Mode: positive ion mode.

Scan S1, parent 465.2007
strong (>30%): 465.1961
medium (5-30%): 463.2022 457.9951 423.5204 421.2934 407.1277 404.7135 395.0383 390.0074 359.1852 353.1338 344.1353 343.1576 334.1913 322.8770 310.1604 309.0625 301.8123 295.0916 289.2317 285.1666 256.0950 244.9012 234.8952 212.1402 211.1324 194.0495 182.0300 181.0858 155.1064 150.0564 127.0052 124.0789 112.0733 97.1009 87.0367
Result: The ion is C24H30N2NaO6+. Another ion of the same compound would help confirm this. Observed at 198 s.

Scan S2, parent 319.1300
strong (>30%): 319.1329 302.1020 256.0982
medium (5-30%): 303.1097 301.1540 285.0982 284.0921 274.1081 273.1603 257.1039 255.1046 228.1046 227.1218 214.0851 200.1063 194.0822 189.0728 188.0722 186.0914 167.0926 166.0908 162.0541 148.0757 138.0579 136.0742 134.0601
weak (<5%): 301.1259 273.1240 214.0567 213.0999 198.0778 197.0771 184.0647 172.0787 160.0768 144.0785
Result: Neutral losses: NH3 to 302.1020, H2O + NH3 to 284.0921. Candidate ion formulas, none certain: C16H19N2O5+ (82% of fragment height). The first would be C16H18N2O5 as [M+H]+. If C16H19N2O5+: fragments: 302.1020 C16H16NO5+, 284.0921 C16H14NO4+, 274.1081 C15H16NO4+, 273.1240 C15H17N2O3+, 256.0982 C15H14NO3+, 214.0851 C13H12NO2+, 200.1063 C13H14NO+, 198.0778 C9H12NO4+, 194.0822 C10H12NO3+, 188.0722 C11H10NO2+, 186.0914 C12H12NO+, 162.0541 C9H8NO2+, 160.0768 C10H10NO+, 148.0757 C9H10NO+, 134.0601 C8H8NO+. Observed at 198 s.

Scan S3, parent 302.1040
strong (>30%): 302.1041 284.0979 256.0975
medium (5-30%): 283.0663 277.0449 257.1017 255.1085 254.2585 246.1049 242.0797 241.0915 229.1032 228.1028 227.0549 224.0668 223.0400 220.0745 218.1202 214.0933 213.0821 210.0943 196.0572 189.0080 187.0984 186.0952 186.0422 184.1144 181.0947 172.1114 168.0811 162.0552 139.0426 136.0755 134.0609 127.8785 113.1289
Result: Likely formula C16H15NO5 ([M+H]+, ion C16H16NO5+). Observed at 191 s.

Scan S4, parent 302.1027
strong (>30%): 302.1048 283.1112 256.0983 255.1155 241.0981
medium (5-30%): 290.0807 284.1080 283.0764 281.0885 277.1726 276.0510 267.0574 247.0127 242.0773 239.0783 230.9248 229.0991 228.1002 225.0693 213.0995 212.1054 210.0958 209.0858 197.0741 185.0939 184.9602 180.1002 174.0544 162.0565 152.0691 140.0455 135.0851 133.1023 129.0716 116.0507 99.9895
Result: Likely formula C16H15NO5 ([M+H]+, ion C16H16NO5+). Observed at 198 s.

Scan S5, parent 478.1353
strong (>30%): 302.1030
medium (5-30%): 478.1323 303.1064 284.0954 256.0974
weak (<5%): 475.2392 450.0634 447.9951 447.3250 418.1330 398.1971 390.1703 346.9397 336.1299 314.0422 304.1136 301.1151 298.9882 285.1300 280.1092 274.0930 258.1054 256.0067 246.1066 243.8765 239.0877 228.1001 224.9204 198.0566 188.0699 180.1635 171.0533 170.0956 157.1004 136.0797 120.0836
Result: Ion formula probably C22H24NO11+. (p = 0.57). Observed at 176 s.
Fragment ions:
478.1323 precursor
302.1030 C16H16NO5+
256.0974 C15H14NO3+

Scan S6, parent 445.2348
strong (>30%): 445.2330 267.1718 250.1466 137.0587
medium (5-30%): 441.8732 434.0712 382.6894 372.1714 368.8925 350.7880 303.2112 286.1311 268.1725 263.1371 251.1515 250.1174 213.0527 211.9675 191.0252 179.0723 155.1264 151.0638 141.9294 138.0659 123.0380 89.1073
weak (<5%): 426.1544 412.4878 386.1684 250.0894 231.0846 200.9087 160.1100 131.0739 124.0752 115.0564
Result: Ion formula probably C24H33N2O6+. (p = 0.59). Observed at 187 s.
Fragment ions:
445.2330 precursor
303.2112 C23H27+
267.1718 C14H23N2O3+
231.0846 C10H15O6+
137.0587 C8H9O2+
124.0752 C7H10NO+
89.1073 C4H13N2+
Possible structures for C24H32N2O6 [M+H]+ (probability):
JBIR-94, COc1cc(CCC(=O)NCCCCNC(=O)CCc2ccc(O)c(OC)c2)ccc1O: 0.38
other: 0.62

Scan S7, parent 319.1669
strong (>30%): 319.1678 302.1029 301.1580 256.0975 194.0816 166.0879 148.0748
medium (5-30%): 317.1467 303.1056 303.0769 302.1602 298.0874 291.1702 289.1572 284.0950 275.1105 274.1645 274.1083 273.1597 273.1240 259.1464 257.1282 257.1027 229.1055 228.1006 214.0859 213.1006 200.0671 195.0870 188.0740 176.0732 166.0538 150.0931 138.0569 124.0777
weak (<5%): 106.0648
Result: Ion formula probably C17H23N2O4+. This scan alone may not settle the call. Observed at 199 s.

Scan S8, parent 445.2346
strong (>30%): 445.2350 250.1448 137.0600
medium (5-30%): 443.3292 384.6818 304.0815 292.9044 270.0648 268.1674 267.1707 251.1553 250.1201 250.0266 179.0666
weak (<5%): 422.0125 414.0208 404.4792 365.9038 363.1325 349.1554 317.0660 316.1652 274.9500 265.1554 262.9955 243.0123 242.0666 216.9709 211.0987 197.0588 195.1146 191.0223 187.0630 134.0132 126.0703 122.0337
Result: Likely formula C24H32N2O6 ([M+H]+, ion C24H33N2O6+). (p = 0.75). Observed at 187 s.
Fragment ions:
445.2350 precursor
349.1554 C21H21N2O3+ (C3H12O3 lost)
304.0815 C15H14NO6+
267.1707 C14H23N2O3+
265.1554 C14H21N2O3+
251.1553 C17H19N2+
250.1448 C14H20NO3+
242.0666 C10H12NO6+
197.0588 C13H9O2+
179.0666 C5H11N2O5+
137.0600 C8H9O2+
Possible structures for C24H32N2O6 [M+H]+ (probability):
JBIR-94, COc1cc(CCC(=O)NCCCCNC(=O)CCc2ccc(O)c(OC)c2)ccc1O: 0.38
other: 0.62

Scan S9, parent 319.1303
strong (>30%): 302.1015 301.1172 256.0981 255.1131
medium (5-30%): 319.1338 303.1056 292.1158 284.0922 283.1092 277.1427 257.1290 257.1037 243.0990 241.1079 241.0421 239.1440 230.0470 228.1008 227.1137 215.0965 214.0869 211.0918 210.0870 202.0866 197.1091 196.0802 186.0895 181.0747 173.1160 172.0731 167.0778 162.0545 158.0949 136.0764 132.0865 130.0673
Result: Likely formula C16H18N2O5 ([M+H]+, ion C16H19N2O5+). This scan alone may not settle the call. (p = 0.75). Observed at 180 s.
Fragment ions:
302.1015 C16H16NO5+ (NH3 lost)
301.1172 C16H17N2O4+ (H2O lost)
292.1158 C15H18NO5+ (HCN lost)
284.0922 C16H14NO4+ (H2O + NH3 lost)
283.1092 C16H15N2O3+ (2 H2O lost)
257.1290 C15H17N2O2+ (CH2O3 lost)
256.0981 C15H14NO3+ (CH5NO2 lost)
255.1131 C15H15N2O2+ (CH2O2 + H2O lost)
243.0990 C10H15N2O5+ (C6H4 lost)
241.1079 C12H17O5+ (C4H2N2 lost)
228.1008 C14H14NO2+ (C2H5NO3 lost)
214.0869 C13H12NO2+
202.0866 C12H12NO2+
181.0747 C12H9N2+
162.0545 C9H8NO2+
136.0764 C8H10NO+
Possible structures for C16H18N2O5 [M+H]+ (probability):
C=CC1=C(C)C(=O)NC1(O)C=C1NC(=O)C(CCC(=O)O)=C1C: 0.13
C=CC1=C(C)C(=O)NC1=CC1(O)NC(=O)C(CCC(=O)O)=C1C: 0.06
C=CC1=C(C)C(O)(C=C2NC(=O)C(CCC(=O)O)=C2C)NC1=O: 0.04
other: 0.77

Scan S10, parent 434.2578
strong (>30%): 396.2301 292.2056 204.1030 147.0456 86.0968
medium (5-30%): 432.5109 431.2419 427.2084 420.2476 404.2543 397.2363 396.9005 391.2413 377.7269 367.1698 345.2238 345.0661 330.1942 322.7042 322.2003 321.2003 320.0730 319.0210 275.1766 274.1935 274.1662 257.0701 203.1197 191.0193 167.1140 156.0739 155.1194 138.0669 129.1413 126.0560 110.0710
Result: Ion formula probably C21H40NO6S+. This spectrum alone may not be enough to confirm it. Some main peaks are unassigned, so the spectrum may be mixed. Observed at 168 s.

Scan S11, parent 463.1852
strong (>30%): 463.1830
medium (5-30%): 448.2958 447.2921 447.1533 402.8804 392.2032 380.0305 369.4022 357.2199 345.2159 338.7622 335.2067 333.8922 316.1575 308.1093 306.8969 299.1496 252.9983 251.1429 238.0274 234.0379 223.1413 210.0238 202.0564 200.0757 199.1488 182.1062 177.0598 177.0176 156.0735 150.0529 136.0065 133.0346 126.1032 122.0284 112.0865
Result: [M+Na]+ of C24H28N2O6; a weak lead is Diferuloyl putrescine, COc1cc(C=CC(=O)NCCCCNC(=O)C=Cc2ccc(O)c(OC)c2)ccc1O or something close to it. This scan alone may not settle the call. (p = 0.65). Observed at 203 s.
Fragment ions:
463.1830 precursor
447.1533 C23H24N2NaO6+ (CH4 lost)
299.1496 C15H23O6+
251.1429 C18H19O+
234.0379 C9H9NNaO5+
223.1413 C10H20N2NaO2+
199.1488 C15H19+
177.0176 C9H5O4+
150.0529 C6H9NNaO2+
Possible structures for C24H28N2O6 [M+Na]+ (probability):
Diferuloyl putrescine, COc1cc(C=CC(=O)NCCCCNC(=O)C=Cc2ccc(O)c(OC)c2)ccc1O: 0.44
COc1ccc(C=CC(=O)NCCCCNC(=O)C=Cc2ccc(OC)c(O)c2)cc1O: 0.04
other: 0.52

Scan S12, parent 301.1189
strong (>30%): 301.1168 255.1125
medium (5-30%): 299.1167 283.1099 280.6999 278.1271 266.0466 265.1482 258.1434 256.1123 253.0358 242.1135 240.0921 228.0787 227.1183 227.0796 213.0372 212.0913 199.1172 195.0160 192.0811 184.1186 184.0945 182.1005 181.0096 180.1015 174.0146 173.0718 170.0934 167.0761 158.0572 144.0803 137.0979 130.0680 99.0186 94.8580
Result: Likely formula C16H16N2O4 ([M+H]+, ion C16H17N2O4+). (p = 0.83). Observed at 206 s.
Fragment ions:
301.1168 precursor
283.1099 C16H15N2O3+ (H2O lost)
255.1125 C15H15N2O2+ (CH2O2 lost)
227.1183 C14H15N2O+ (C2H2O3 lost)
212.0913 C10H14NO4+ (C6H3N lost)
192.0811 C14H10N+
180.1015 C10H14NO2+
173.0718 C10H9N2O+
144.0803 C10H10N+
99.0186 C3H3N2O2+

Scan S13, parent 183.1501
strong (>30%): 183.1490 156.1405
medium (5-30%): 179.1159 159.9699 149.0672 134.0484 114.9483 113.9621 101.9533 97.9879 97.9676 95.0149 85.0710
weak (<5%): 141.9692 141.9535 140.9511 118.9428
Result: The ion is C10H19N2O+. This scan alone may not settle the call. Some main peaks are unassigned, so the spectrum may be mixed. Observed at 181 s.

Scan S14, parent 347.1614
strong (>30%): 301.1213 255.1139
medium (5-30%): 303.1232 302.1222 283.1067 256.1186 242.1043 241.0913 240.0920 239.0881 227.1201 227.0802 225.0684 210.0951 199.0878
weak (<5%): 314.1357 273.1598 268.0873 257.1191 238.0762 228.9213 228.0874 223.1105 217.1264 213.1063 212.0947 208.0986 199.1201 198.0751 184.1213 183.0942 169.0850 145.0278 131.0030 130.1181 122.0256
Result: Ion formula probably C18H23N2O5+. This scan alone may not settle the call. Observed at 206 s.

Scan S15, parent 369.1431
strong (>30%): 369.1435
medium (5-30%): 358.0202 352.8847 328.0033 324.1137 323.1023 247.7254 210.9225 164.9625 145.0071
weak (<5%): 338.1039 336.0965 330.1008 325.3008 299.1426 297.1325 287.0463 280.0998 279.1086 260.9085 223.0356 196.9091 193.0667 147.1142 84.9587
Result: The ion is C18H22N2NaO5+. Another ion of the same compound would help confirm this. Observed at 206 s.

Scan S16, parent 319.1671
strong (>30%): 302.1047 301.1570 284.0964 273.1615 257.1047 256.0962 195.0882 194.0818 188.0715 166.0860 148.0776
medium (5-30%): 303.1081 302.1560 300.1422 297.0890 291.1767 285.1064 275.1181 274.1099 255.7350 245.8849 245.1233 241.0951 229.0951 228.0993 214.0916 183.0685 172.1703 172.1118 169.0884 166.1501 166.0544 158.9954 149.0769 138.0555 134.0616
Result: Neutral losses: H2O to 301.1570, C2H7N to 274.1099, CH2O2 to 273.1615. Observed at 193 s.

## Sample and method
Organism or sample type: Homo sapiens
Mass spectrometer: impact
Sample metadata: extract: ethanol-water (9:1); method: C18 reverse phase, ESI positive, Maxis Impact HD; time: day 12; material: feces; clinical group: healthy
Project: Malawi Legume Study
MassIVE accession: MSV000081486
